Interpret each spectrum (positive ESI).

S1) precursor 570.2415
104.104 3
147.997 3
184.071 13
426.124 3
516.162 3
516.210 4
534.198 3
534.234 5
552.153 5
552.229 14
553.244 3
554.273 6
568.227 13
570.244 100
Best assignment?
Mass differences fit H2O to 552.229, 3 H2O to 516.210. No confident formula. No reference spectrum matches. Eluted at 4.0 min.

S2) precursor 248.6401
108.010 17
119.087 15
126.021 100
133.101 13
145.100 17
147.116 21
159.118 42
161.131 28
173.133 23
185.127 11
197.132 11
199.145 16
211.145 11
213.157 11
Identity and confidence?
No confident formula. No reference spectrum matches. Eluted at 4.1 min.

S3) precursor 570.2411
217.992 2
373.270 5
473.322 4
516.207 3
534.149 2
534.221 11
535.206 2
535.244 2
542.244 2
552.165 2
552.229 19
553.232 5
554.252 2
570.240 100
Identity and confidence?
Mass differences fit H2O to 552.229, H2O + NH3 to 535.206, 2 H2O to 534.221, 3 H2O to 516.207. No confident formula. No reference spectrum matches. Eluted at 4.1 min.

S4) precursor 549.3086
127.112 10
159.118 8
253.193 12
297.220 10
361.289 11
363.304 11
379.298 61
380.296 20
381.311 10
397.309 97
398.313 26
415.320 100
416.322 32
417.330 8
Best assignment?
Fragments: 415.320 C24H47O3S+, 361.289 C24H41S+, 297.220 C21H29O+, 253.193 C19H25+. Likely formula C27H48O9S ([M+H]+, ion C27H49O9S+). Some main peaks are unassigned, so the spectrum may be mixed. Eluted at 4.5 min.

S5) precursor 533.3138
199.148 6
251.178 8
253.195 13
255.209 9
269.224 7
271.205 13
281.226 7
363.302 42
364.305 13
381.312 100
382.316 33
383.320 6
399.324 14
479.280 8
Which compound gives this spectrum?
Main product ions: 271.205 C19H27O+, 255.209 C19H27+, 253.195 C19H25+. Ion formula C27H49O8S+; adduct and structure open. Some main peaks are unassigned, so the spectrum may be mixed. Eluted at 5.0 min.

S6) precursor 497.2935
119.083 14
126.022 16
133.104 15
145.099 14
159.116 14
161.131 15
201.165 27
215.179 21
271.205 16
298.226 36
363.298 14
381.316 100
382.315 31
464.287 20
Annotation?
Ion formula C27H45O6S+; adduct and structure open. A better scan would help confirm this. Eluted at 5.0 min.

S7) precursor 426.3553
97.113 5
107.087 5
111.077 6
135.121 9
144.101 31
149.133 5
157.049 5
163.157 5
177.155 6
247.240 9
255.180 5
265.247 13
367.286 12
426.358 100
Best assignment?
Tentative composition C25H48NO4+. Eluted at 6.1 min.

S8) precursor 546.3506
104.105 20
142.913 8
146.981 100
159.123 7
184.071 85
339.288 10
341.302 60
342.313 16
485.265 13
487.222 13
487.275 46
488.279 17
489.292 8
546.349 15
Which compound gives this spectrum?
Mass differences fit C3H9N to 487.275. Fragments: 489.292 C23H47NaO7P+, 487.275 C23H45NaO7P+, 341.302 C21H41O3+, 146.981 C2H5NaO4P+. Likely the lipid LPC 18:0 (C26H54NO7P, [M+Na]+). Eluted at 6.3 min.

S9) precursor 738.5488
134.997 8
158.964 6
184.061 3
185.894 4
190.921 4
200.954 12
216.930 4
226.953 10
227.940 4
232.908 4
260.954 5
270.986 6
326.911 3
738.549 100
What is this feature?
Tentative composition C42H77NO7P+. A better scan would help confirm this. Eluted at 8.5 min.

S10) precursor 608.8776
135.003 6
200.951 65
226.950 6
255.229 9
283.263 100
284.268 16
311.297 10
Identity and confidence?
Likely inorganic or metal-containing ion. A better scan would help confirm this. Eluted at 8.6 min.

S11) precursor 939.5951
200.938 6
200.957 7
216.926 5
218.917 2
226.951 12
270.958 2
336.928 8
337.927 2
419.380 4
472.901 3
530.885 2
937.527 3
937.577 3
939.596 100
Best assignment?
Tentative composition C49H89NaO13P+. A better scan would help confirm this. Eluted at 8.7 min.

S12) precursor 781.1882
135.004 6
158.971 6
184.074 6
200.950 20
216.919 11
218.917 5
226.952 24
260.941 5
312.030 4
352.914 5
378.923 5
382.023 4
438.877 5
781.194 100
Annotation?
Likely siloxane background ion. A better scan would help confirm this. Eluted at 9.0 min.

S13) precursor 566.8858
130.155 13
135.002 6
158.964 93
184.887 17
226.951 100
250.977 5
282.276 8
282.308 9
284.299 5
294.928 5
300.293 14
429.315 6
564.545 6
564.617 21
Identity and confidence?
Likely inorganic or metal-containing ion. Eluted at 9.0 min.

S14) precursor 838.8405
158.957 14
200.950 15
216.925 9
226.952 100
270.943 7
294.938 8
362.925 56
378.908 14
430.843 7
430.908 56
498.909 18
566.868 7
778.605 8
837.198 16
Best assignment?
Probably not a sample metabolite as such: salt cluster ion, C12H12O24Na13+. A better scan would help confirm this. Eluted at 9.2 min.

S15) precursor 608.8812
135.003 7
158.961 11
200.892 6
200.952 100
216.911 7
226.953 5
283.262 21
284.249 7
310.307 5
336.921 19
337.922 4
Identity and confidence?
Likely inorganic or metal-containing ion. Eluted at 9.2 min.

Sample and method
Source given for the study: animalia
Acquired on: maXis
Preparation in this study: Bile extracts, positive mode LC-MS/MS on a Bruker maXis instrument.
Method: positive mode LC-MS/MS, maXis
Material: bile
Study: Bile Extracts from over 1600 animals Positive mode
